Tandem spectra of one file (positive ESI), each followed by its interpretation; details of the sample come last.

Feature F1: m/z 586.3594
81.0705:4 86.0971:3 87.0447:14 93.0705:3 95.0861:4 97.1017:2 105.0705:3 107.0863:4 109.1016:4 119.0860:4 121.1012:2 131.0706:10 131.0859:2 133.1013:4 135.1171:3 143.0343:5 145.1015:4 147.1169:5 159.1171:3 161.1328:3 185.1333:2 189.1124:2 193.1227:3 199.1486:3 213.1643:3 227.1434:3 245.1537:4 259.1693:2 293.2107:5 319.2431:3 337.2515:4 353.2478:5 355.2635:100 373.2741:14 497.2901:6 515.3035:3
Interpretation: Ion formula C30H52NO10+; adduct and structure open. This scan alone may not settle the call. Much of the strong signal is not assigned to this ion. RT 7.2 min.

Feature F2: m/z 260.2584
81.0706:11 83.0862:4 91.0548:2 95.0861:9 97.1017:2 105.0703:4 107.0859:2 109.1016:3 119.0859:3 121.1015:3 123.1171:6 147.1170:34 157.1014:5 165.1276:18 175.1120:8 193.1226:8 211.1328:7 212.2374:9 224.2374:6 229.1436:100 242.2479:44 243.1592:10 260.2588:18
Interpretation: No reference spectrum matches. Formula: undetermined. Precursor loses H2O to 242.2479. RT 7.4 min.

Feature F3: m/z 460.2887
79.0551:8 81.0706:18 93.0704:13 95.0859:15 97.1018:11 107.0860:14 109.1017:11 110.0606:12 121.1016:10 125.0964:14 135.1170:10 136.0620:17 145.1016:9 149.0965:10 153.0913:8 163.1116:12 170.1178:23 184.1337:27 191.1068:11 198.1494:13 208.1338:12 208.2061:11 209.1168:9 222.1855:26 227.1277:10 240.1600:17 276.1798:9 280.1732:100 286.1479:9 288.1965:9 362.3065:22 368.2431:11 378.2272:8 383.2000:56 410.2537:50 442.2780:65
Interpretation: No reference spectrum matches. Formula: undetermined. Precursor loses H2O to 442.2780. Small ions: 145.1016 C11H13+, 135.1170 C10H15+, 121.1016 C9H13+, 110.0606 C6H8NO+, 109.1017 C8H13+, 107.0860 C8H11+, 97.1018 C7H13+, 95.0859 C7H11+, 93.0704 C7H9+, 81.0706 C6H9+, 79.0551 C6H7+. RT 7.2 min.

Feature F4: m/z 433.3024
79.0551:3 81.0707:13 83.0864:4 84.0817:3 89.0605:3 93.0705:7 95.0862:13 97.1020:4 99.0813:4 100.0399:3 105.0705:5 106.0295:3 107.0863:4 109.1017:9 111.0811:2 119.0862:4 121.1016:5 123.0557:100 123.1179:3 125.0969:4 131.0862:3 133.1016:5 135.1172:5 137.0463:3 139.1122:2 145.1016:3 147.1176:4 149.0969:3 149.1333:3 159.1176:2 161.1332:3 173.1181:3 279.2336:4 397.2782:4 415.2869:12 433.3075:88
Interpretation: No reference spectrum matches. Formula candidates: C20H41N4O6+, score 0.26. Small ions: 109.1017 C8H13+, 105.0705 C8H9+, 95.0862 C7H11+, 93.0705 C7H9+, 81.0707 C6H9+. RT 7.4 min.

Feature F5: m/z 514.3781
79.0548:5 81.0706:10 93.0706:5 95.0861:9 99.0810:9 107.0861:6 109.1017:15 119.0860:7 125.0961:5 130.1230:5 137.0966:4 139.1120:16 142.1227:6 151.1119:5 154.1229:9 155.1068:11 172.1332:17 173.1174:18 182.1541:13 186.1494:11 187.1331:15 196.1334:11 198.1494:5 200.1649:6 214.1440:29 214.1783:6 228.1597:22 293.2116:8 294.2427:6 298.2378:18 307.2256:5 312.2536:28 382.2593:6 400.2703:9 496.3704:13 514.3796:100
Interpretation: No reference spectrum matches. Formula: undetermined. Precursor loses H2O to 496.3704. Small ions: 137.0966 C9H13O+, 119.0860 C9H11+, 109.1017 C8H13+, 107.0861 C8H11+, 99.0810 C6H11O+, 95.0861 C7H11+, 93.0706 C7H9+, 81.0706 C6H9+, 79.0548 C6H7+. RT 7.4 min.

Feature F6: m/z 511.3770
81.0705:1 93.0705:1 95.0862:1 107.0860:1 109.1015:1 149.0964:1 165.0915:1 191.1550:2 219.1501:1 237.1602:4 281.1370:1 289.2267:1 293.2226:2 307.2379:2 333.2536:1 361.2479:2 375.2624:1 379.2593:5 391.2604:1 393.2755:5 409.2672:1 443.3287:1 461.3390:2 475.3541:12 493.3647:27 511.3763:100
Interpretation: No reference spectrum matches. Formula candidates: C28H51N2O6+, score 0.34. RT 7.1 min.

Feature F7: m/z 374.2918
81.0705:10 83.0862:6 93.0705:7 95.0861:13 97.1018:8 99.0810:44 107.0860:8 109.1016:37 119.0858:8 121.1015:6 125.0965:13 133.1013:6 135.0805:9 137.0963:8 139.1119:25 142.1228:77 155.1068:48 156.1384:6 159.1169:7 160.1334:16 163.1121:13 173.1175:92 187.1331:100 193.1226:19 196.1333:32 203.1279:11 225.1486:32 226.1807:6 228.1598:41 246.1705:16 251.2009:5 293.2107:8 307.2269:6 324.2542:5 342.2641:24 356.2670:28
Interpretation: Likely formula C20H39NO5 ([M+H]+, ion C20H40NO5+). RT 7.1 min.
Peak formulas, by exact mass: 342.2641 C19H36NO4+ loss of CH4O; 324.2542 C19H34NO3+ loss of CH6O2; 307.2269 C19H31O3+ loss of CH9NO2; 293.2107 C18H29O3+ loss of C2H11NO2; 246.1705 C12H24NO4+; 228.1598 C12H22NO3+; 226.1807 C13H24NO2+; 203.1279 C10H19O4+; 196.1333 C11H18NO2+; 193.1226 C12H17O2+; 187.1331 C10H19O3+; 173.1175 C9H17O3+; 163.1121 C11H15O+; 160.1334 C8H18NO2+; 159.1169 C12H15+; 156.1384 C9H18NO+; 155.1068 C9H15O2+; 142.1228 C8H16NO+; 139.1119 C9H15O+; 137.0963 C9H13O+; 135.0805 C9H11O+; 133.1013 C10H13+; 125.0965 C8H13O+; 121.1015 C9H13+; 119.0858 C9H11+; 109.1016 C8H13+; 107.0860 C8H11+; 99.0810 C6H11O+; 97.1018 C7H13+; 95.0861 C7H11+; 93.0705 C7H9+; 83.0862 C6H11+; 81.0705 C6H9+

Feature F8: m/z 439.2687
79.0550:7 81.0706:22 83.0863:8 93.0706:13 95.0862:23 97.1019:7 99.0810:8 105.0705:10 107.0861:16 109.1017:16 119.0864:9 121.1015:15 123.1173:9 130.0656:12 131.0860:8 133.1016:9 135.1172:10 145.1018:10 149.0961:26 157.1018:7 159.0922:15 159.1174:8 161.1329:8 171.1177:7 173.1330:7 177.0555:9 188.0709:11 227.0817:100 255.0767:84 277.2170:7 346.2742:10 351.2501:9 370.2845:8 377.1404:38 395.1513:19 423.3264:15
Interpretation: Best ion formula, uncertain: C24H39O7+. Much of the strong signal is not assigned to this ion. RT 7.8 min.

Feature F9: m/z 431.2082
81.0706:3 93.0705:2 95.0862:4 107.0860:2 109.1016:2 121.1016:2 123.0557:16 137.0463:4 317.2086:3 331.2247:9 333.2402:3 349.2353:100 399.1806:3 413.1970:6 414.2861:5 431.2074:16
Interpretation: Best ion formula, uncertain: C19H36NaO7S+. Another ion of the same compound would help confirm this. RT 7.1 min.
Peak formulas, by exact mass: 431.2074 C19H36NaO7S+ (precursor); 413.1970 C19H34NaO6S+ loss of H2O; 349.2353 C19H34NaO4+ loss of H2O3S; 95.0862 C7H11+

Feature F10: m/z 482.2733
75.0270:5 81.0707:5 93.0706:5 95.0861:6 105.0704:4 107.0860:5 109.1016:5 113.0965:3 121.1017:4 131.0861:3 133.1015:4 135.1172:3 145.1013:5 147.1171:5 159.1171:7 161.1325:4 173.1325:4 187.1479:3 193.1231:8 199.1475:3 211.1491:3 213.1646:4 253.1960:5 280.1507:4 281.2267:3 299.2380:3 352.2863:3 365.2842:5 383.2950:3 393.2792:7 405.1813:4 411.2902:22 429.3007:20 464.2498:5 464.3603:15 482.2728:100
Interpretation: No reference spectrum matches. Formula: undetermined. Small ions: 173.1325 C13H17+, 161.1325 C12H17+, 159.1171 C12H15+, 147.1171 C11H15+, 145.1013 C11H13+, 135.1172 C10H15+, 133.1015 C10H13+, 131.0861 C10H11+, 121.1017 C9H13+, 113.0965 C7H13O+, 109.1016 C8H13+, 107.0860 C8H11+, 105.0704 C8H9+, 95.0861 C7H11+, 93.0706 C7H9+, 81.0707 C6H9+. RT 7.2 min.

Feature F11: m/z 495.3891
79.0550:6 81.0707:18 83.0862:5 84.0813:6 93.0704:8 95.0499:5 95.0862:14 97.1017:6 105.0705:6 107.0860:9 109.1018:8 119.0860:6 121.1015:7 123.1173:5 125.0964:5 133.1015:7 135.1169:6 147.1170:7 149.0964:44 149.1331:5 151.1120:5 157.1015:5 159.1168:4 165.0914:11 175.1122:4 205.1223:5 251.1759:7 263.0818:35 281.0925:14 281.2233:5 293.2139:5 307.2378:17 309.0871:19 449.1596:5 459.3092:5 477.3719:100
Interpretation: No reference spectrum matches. Formula: undetermined. Small ions: 147.1170 C11H15+, 135.1169 C10H15+, 133.1015 C10H13+, 123.1173 C9H15+, 121.1015 C9H13+, 119.0860 C9H11+, 109.1018 C8H13+, 107.0860 C8H11+, 105.0705 C8H9+, 97.1017 C7H13+, 95.0862 C7H11+, 95.0499 C6H7O+, 93.0704 C7H9+, 84.0813 C5H10N+, 83.0862 C6H11+, 81.0707 C6H9+, 79.0550 C6H7+. RT 7.5 min.

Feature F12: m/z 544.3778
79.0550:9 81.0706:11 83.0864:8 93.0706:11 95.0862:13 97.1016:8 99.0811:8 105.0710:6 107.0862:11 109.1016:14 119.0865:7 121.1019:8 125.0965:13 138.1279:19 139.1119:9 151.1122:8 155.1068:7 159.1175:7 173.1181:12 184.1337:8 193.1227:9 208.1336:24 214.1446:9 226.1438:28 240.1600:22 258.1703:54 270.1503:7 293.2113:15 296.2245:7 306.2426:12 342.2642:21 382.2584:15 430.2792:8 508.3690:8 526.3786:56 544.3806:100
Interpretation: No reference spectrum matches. Formula: undetermined. Small ions: 173.1181 C9H17O3+, 159.1175 C12H15+, 138.1279 C9H16N+, 121.1019 C9H13+, 119.0865 C9H11+, 109.1016 C8H13+, 107.0862 C8H11+, 105.0710 C8H9+, 99.0811 C6H11O+, 97.1016 C7H13+, 95.0862 C7H11+, 93.0706 C7H9+, 83.0864 C6H11+, 81.0706 C6H9+, 79.0550 C6H7+. RT 7.4 min.

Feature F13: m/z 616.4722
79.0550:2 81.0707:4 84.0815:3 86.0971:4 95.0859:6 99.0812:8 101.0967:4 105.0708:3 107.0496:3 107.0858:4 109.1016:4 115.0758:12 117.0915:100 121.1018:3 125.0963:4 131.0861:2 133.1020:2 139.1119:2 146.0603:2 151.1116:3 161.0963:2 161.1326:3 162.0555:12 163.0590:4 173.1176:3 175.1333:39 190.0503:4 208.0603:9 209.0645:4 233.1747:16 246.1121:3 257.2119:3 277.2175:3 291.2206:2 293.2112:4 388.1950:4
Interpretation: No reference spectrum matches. Formula: undetermined. Small ions: 117.0915 C6H13O2+, 115.0758 C6H11O2+, 99.0812 C6H11O+, 95.0859 C7H11+. RT 7.6 min.

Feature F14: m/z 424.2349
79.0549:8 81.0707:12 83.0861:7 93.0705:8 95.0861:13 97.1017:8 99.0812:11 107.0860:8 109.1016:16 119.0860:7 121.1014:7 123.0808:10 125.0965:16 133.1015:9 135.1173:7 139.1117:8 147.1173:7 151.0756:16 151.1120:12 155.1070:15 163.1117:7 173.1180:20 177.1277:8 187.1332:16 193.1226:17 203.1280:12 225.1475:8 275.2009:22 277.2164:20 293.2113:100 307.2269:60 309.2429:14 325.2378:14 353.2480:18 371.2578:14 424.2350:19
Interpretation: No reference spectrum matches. Formula candidates: C22H34NO7+, score 0.26. Small ions: 173.1180 C9H17O3+, 147.1173 C11H15+, 135.1173 C10H15+, 133.1015 C10H13+, 121.1014 C9H13+, 119.0860 C9H11+, 109.1016 C8H13+, 107.0860 C8H11+, 99.0812 C6H11O+, 97.1017 C7H13+, 95.0861 C7H11+, 93.0705 C7H9+, 83.0861 C6H11+, 81.0707 C6H9+, 79.0549 C6H7+. RT 7.1 min.

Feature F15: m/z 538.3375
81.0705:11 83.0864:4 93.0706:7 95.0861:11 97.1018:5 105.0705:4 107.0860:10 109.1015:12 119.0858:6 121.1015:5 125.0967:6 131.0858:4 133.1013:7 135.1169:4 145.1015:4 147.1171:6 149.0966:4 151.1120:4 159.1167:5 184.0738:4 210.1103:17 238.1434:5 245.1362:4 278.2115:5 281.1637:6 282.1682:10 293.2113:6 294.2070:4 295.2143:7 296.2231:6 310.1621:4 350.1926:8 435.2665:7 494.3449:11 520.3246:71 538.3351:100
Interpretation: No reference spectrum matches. Formula candidates: C27H49NNaO8+, score 0.15. Small ions: 159.1167 C12H15+, 149.0966 C10H13O+, 147.1171 C11H15+, 145.1015 C11H13+, 135.1169 C10H15+, 133.1013 C10H13+, 131.0858 C10H11+, 125.0967 C8H13O+, 121.1015 C9H13+, 119.0858 C9H11+, 109.1015 C8H13+, 107.0860 C8H11+, 105.0705 C8H9+, 97.1018 C7H13+, 95.0861 C7H11+, 93.0706 C7H9+, 83.0864 C6H11+, 81.0705 C6H9+. RT 7.5 min.

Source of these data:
Species: Mus musculus
Instrument: Q Exactive
Preparation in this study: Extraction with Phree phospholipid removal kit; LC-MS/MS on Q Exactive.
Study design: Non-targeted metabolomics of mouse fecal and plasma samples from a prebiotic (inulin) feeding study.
Treatment: inulin prebiotic
Material: feces
Extract: Phree phospholipid removal kit
Project: Plasma and Fecal Samples
Keywords: metabolomics, plasma
